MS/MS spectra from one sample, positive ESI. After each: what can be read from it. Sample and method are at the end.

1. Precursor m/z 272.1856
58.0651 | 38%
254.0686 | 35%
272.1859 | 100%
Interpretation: Likely formula C14H25NO4 ([M+H]+, ion C14H26NO4+). This scan alone may not settle the call.
Chance of each structure for C14H25NO4 [M+H]+: CC1(C)CC(OC(=O)CCCC(=O)O)CC(C)(C)N1 (34%) | COC(=O)CCC(=O)OC1CC(C)(C)NC(C)(C)C1 (27%) | CC(CC(=O)OC1CC(C)(C)NC(C)(C)C1)C(=O)O (4%) | something else (35%)
Peaks: 58.0651 C3H8N+ | 272.1859 C14H26NO4+ precursor

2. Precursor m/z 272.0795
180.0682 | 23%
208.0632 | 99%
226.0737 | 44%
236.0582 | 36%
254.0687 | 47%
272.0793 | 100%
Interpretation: Precursor loses H2O to 254.0687, 2 H2O to 236.0582, CH2O2 to 226.0737, CH2O2 + H2O to 208.0632. Ranked ion formulas (unconfirmed): C11H15ClN3O3+, score 0.36; C10H15N3O4P+, score 0.11. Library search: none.

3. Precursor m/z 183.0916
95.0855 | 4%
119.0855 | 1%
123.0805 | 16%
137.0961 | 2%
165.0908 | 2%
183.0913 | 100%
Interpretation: Fragments with one fitting formula: 119.0855 C9H11+, 95.0855 C7H11+. No formula scored well. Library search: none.

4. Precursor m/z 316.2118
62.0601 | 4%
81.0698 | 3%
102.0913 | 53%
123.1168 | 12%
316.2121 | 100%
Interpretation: Ion formula probably C16H30NO5+.
Peaks: 62.0601 C2H8NO+ | 81.0698 C6H9+ | 102.0913 C5H12NO+ | 123.1168 C9H15+ | 316.2121 C16H30NO5+ precursor

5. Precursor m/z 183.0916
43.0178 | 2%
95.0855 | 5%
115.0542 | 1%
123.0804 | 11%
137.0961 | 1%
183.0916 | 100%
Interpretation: Fragments with one fitting formula: 115.0542 C9H7+, 95.0855 C7H11+. No formula scored well. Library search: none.

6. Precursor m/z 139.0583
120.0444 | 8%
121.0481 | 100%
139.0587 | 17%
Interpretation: Composition C7H8NO2+; not identified further. What was isolated is the M+1 isotope of that ion.

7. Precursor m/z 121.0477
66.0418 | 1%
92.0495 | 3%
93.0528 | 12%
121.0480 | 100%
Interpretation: Composition C7H6NO+; not identified further. What was isolated is the M+1 isotope of that ion.

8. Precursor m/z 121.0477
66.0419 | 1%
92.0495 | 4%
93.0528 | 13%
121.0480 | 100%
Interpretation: Composition C7H6NO+; not identified further. What was isolated is the M+1 isotope of that ion.

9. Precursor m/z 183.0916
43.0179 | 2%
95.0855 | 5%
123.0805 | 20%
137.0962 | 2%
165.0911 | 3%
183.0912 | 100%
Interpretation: Fragments with one fitting formula: 95.0855 C7H11+. No formula scored well. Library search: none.

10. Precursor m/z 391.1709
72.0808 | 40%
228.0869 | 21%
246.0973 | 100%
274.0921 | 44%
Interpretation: Likely formula C16H26N2O9 ([M+H]+, ion C16H27N2O9+). Likely class: Carboxylic acids and derivatives.
Peaks: 72.0808 C4H10N+ | 228.0869 C10H14NO5+ | 246.0973 C10H16NO6+ | 274.0921 C11H16NO7+

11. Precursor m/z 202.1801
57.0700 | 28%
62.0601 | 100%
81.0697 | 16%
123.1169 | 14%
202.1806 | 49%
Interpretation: [M+H]+ of C11H23NO2, probably 4-Hydroxy-1-(2-hydroxyethyl)-2,2,6,6-tetramethylpiperidine, CC1(C)CC(O)CC(C)(C)N1CCO.
Chance of each structure for C11H23NO2 [M+H]+: 4-Hydroxy-1-(2-hydroxyethyl)-2,2,6,6-tetramethylpiperidine, CC1(C)CC(O)CC(C)(C)N1CCO (85%) | something else (15%)
Peaks: 57.0700 C4H9+ | 62.0601 C2H8NO+ | 81.0697 C6H9+ | 123.1169 C9H15+ (loss of C2H9NO2) | 202.1806 C11H24NO2+ precursor

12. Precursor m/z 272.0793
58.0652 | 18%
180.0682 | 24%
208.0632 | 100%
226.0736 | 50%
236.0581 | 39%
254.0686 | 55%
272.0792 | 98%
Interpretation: Precursor loses H2O to 254.0686, 2 H2O to 236.0581, CH2O2 to 226.0736, CH2O2 + H2O to 208.0632. Ranked ion formulas (unconfirmed): C11H15ClN3O3+, score 0.55; C10H15N3O4P+, score 0.21. Top candidate: [M+H]+ of C11H14ClN3O3. If C11H15ClN3O3+: fragment formulas: 254.0686 C11H13ClN3O2+, 236.0581 C11H11ClN3O+, 226.0736 C10H13ClN3O+, 208.0632 C10H11ClN3+, 58.0652 C3H8N+. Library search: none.

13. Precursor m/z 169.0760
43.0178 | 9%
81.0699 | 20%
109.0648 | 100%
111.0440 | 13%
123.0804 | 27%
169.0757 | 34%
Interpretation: Fragments with one fitting formula: 81.0699 C6H9+. No formula scored well. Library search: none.

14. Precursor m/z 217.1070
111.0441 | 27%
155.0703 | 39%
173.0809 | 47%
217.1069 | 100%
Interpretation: Composition C10H17O5+; not identified further. This scan alone may not settle the call.
Chance of each structure: bis(2-hydroxyethyl) hexanedioate, O=C(CCCCC(=O)OCCO)OCCO as [M+H-H2O]+ (11%) | Lactone G (AA-DEG), O=C1CCCCC(=O)OCCOCCO1 as [M+H]+ (11%) | 6-[2-(2-hydroxyethoxy)ethoxy]-6-oxohexanoic acid, O=C(O)CCCCC(=O)OCCOCCO as [M+H-H2O]+ (8%) | something else (70%)
Peaks: 111.0441 C6H7O2+ | 155.0703 C8H11O3+ (loss of C2H6O2) | 173.0809 C8H13O4+ (loss of C2H4O) | 217.1069 C10H17O5+ precursor

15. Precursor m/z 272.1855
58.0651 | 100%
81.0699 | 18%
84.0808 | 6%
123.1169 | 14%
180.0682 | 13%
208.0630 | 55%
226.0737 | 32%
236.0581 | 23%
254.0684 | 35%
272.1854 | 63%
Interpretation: Likely formula C14H25NO4 ([M+H]+, ion C14H26NO4+).

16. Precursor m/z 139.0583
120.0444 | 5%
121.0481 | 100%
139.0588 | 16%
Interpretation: Composition C7H8NO2+; not identified further. What was isolated is the M+1 isotope of that ion.

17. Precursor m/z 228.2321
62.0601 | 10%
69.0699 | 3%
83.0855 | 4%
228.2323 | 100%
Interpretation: Likely formula C14H29NO ([M+H]+, ion C14H30NO+).
Chance of each structure for C14H29NO [M+H]+: 2-(cyclododecylamino)ethanol, OCCNC1CCCCCCCCCCC1 (46%) | 2-(dodec-1-enylamino)ethanol, CCCCCCCCCCC=CNCCO (4%) | something else (50%)
Peaks: 62.0601 C2H8NO+ | 69.0699 C5H9+ | 83.0855 C6H11+ | 228.2323 C14H30NO+ precursor

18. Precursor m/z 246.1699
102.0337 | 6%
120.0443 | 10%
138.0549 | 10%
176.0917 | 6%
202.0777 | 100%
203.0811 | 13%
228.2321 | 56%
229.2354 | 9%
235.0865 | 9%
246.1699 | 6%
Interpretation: Composition C12H24NO4+; not identified further. This scan alone may not settle the call. Much of the strong signal is not assigned to this ion.

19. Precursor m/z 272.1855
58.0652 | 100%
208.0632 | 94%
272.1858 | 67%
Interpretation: Likely formula C14H25NO4 ([M+H]+, ion C14H26NO4+). This scan alone may not settle the call.
Chance of each structure for C14H25NO4 [M+H]+: CC1(C)CC(OC(=O)CCCC(=O)O)CC(C)(C)N1 (34%) | COC(=O)CCC(=O)OC1CC(C)(C)NC(C)(C)C1 (27%) | CC(CC(=O)OC1CC(C)(C)NC(C)(C)C1)C(=O)O (4%) | something else (35%)
Peaks: 58.0652 C3H8N+ | 272.1858 C14H26NO4+ precursor

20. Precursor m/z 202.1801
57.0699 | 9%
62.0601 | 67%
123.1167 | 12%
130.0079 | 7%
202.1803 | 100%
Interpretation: Tentatively N-(2-hydroxyethyl)nonanamide, CCCCCCCCC(=O)NCCO (C11H23NO2, [M+H]+).
Chance of each structure for C11H23NO2 [M+H]+: N-(2-hydroxyethyl)nonanamide, CCCCCCCCC(=O)NCCO (66%) | N-(2-hydroxyethyl)-7-methyloctanamide, CC(C)CCCCCC(=O)NCCO (9%) | something else (25%)
Peaks: 57.0699 C4H9+ | 62.0601 C2H8NO+ | 123.1167 C9H15+ (loss of C2H9NO2) | 202.1803 C11H24NO2+ precursor

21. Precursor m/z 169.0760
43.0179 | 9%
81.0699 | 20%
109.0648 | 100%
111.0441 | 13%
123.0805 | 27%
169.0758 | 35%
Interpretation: Fragments with one fitting formula: 81.0699 C6H9+. No formula scored well. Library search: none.

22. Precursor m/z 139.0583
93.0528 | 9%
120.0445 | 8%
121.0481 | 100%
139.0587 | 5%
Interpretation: Composition C7H8NO2+; not identified further. What was isolated is the M+1 isotope of that ion.

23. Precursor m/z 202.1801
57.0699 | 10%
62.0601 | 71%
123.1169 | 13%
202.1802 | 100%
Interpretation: [M+H]+ of C11H23NO2, probably 4-Hydroxy-1-(2-hydroxyethyl)-2,2,6,6-tetramethylpiperidine, CC1(C)CC(O)CC(C)(C)N1CCO.
Chance of each structure for C11H23NO2 [M+H]+: 4-Hydroxy-1-(2-hydroxyethyl)-2,2,6,6-tetramethylpiperidine, CC1(C)CC(O)CC(C)(C)N1CCO (84%) | something else (16%)
Peaks: 57.0699 C4H9+ | 62.0601 C2H8NO+ | 123.1169 C9H15+ (loss of C2H9NO2) | 202.1802 C11H24NO2+ precursor

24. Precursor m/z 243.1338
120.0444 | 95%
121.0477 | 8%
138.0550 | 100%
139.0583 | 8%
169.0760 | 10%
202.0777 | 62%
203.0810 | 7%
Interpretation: Composition C11H19N2O4+; not identified further. Likely class: Carboxylic acids and derivatives. This scan alone may not settle the call.
Peaks: 120.0444 C7H6NO+ | 138.0550 C7H8NO2+

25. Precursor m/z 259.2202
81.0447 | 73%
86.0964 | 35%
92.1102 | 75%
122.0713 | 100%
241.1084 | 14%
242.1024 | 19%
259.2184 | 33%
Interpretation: Fragments with one fitting formula: 86.0964 C5H12N+. No formula scored well. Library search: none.

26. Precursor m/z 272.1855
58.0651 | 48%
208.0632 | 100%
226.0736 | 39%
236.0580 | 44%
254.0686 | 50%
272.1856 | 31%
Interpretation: Composition C14H26NO4+; not identified further. This scan alone may not settle the call. Much of the strong signal is not assigned to this ion.

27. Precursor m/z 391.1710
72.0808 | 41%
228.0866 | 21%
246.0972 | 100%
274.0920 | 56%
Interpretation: Likely formula C16H26N2O9 ([M+H]+, ion C16H27N2O9+). Likely class: Carboxylic acids and derivatives.
Peaks: 72.0808 C4H10N+ | 228.0866 C10H14NO5+ | 246.0972 C10H16NO6+ | 274.0920 C11H16NO7+

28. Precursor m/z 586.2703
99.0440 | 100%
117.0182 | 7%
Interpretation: Ion formula probably C24H44NO15+.
Peaks: 99.0440 C5H7O2+ | 117.0182 C4H5O4+

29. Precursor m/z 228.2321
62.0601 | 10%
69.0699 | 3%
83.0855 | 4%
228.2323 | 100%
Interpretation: Likely formula C14H29NO ([M+H]+, ion C14H30NO+).
Chance of each structure for C14H29NO [M+H]+: 2-(cyclododecylamino)ethanol, OCCNC1CCCCCCCCCCC1 (46%) | 2-(dodec-1-enylamino)ethanol, CCCCCCCCCCC=CNCCO (4%) | something else (50%)
Peaks: 62.0601 C2H8NO+ | 69.0699 C5H9+ | 83.0855 C6H11+ | 228.2323 C14H30NO+ precursor

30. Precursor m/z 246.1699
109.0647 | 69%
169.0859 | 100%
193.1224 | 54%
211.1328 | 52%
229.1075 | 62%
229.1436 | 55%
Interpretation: Likely formula C12H20O4 ([M+NH4]+, ion C12H24NO4+).
Peaks: 109.0647 C7H9O+ | 169.0859 C9H13O3+ (loss of C3H11NO) | 193.1224 C12H17O2+ (loss of 2 H2O + NH3) | 211.1328 C12H19O3+ (loss of H2O + NH3) | 229.1436 C12H21O4+ (loss of NH3)

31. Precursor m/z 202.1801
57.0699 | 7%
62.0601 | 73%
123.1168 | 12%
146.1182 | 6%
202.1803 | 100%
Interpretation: [M+H]+ of C11H23NO2, probably 4-Hydroxy-1-(2-hydroxyethyl)-2,2,6,6-tetramethylpiperidine, CC1(C)CC(O)CC(C)(C)N1CCO.
Chance of each structure for C11H23NO2 [M+H]+: 4-Hydroxy-1-(2-hydroxyethyl)-2,2,6,6-tetramethylpiperidine, CC1(C)CC(O)CC(C)(C)N1CCO (85%) | something else (15%)
Peaks: 57.0699 C4H9+ | 62.0601 C2H8NO+ | 123.1168 C9H15+ (loss of C2H9NO2) | 146.1182 C7H16NO2+ (loss of C4H8) | 202.1803 C11H24NO2+ precursor

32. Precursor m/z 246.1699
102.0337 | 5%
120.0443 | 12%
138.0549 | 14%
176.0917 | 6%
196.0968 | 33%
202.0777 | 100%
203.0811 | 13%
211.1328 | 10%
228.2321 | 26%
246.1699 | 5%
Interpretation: No formula scored well. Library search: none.

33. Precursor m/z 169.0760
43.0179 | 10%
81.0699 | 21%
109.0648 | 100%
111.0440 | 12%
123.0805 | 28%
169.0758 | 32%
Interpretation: Fragments with one fitting formula: 81.0699 C6H9+. No formula scored well. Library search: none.

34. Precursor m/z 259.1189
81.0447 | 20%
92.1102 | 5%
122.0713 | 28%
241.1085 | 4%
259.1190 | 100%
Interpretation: Likely formula C13H14N4O2 ([M+H]+, ion C13H15N4O2+).
Chance of each structure for C13H14N4O2 [M+H]+: Cc1ncc(CNc2ccc(C(=O)O)cc2)c(N)n1 (in silico) (15%) | something else (85%)
Peaks: 81.0447 C4H5N2+ | 122.0713 C6H8N3+ | 241.1085 C13H13N4O+ (loss of H2O) | 259.1190 C13H15N4O2+ precursor
